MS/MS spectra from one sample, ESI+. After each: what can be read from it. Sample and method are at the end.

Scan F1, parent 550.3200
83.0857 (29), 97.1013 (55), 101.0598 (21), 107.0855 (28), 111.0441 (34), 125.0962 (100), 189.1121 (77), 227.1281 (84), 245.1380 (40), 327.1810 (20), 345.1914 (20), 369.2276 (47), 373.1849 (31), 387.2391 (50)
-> Low-mass fragments fit 111.0441 C6H7O2+, 107.0855 C8H11+, 101.0598 C5H9O2+, 97.1013 C7H13+, 83.0857 C6H11+. Candidate ion formulas, none certain: C26H48NO11+ (score 0.29, explains 100%). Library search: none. RT 4.3 min.

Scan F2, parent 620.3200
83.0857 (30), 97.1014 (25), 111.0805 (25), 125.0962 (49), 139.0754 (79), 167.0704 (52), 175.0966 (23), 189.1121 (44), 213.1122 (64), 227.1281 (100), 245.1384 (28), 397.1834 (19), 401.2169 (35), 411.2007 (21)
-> Low-mass fragments fit 111.0805 C7H11O+, 97.1014 C7H13+, 83.0857 C6H11+. Candidate ion formulas, none certain: C36H46NO8+ (score 0.08, explains 96%). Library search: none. RT 4.3 min.

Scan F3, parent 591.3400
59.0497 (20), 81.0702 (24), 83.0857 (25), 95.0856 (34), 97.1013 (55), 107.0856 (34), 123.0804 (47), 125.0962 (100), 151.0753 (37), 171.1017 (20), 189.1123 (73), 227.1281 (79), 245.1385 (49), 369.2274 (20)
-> Low-mass fragments fit 171.1017 C9H15O3+, 107.0856 C8H11+, 97.1013 C7H13+, 95.0856 C7H11+, 83.0857 C6H11+, 81.0702 C6H9+, 59.0497 C3H7O+. Candidate ion formulas, none certain: C29H51O12+ (score 0.16, explains 100%). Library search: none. RT 4.3 min.

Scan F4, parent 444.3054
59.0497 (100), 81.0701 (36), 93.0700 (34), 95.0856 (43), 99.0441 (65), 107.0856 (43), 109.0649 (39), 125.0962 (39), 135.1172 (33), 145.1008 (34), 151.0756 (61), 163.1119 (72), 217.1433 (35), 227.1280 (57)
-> Low-mass fragments fit 163.1119 C11H15O+, 145.1008 C11H13+, 135.1172 C10H15+, 109.0649 C7H9O+, 107.0856 C8H11+, 99.0441 C5H7O2+, 95.0856 C7H11+, 93.0700 C7H9+, 81.0701 C6H9+, 59.0497 C3H7O+. Candidate ion formulas, none certain: C22H42N3O6+ (score 0.12, explains 100%). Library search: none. RT 4.3 min.

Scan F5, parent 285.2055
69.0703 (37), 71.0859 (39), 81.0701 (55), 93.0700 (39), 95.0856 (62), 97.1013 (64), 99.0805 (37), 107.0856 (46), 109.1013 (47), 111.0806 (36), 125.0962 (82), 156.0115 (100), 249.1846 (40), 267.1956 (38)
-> Ion formula C16H29O4+; adduct and structure open. RT 4.2 min.
Peaks: 69.0703 = C5H9+ | 71.0859 = C5H11+ | 81.0701 = C6H9+ | 93.0700 = C7H9+ | 95.0856 = C7H11+ | 97.1013 = C7H13+ | 99.0805 = C6H11O+ | 107.0856 = C8H11+ | 109.1013 = C8H13+ | 111.0806 = C7H11O+ | 249.1846 = C16H25O2+ (loss of 2 H2O) | 267.1956 = C16H27O3+ (loss of H2O)

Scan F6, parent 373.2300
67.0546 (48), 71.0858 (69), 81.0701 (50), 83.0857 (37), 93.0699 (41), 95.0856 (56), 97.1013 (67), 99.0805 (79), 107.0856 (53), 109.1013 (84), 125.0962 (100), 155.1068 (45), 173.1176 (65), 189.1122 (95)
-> Low-mass fragments fit 173.1176 C9H17O3+, 155.1068 C9H15O2+, 109.1013 C8H13+, 107.0856 C8H11+, 99.0805 C6H11O+, 97.1013 C7H13+, 95.0856 C7H11+, 93.0699 C7H9+, 83.0857 C6H11+, 81.0701 C6H9+, 71.0858 C5H11+, 67.0546 C5H7+. No formula scored well. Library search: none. RT 4.3 min.

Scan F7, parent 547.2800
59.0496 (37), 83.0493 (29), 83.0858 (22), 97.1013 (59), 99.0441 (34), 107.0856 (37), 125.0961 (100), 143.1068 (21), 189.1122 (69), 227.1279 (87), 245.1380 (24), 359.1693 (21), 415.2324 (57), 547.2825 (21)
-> Low-mass fragments fit 143.1068 C8H15O2+, 107.0856 C8H11+, 99.0441 C5H7O2+, 97.1013 C7H13+, 83.0858 C6H11+, 83.0493 C5H7O+, 59.0496 C3H7O+. No formula scored well. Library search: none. RT 4.3 min.

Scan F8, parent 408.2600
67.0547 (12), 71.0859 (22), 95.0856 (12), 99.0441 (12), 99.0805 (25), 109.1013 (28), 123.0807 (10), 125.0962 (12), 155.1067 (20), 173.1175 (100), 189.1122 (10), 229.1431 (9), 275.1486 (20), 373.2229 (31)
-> Best ion formula, uncertain: C19H38NO8+. RT 4.3 min.
Peaks: 67.0547 = C5H7+ | 71.0859 = C5H11+ | 95.0856 = C7H11+ | 99.0441 = C5H7O2+ | 99.0805 = C6H11O+ | 109.1013 = C8H13+ | 155.1067 = C9H15O2+ | 173.1175 = C9H17O3+ | 189.1122 = C9H17O4+ | 229.1431 = C12H21O4+ | 275.1486 = C13H23O6+ | 373.2229 = C19H33O7+ (loss of H2O + NH3)

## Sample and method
Organism or sample type: Homo sapiens
Instrument: Q Exactive
This injection: extract: ethanol-water (9:1); method: C18 positive ESI, Q Exactive; clinical group: healthy; material: anal region
Title: Amerindians UrbanizationGradient
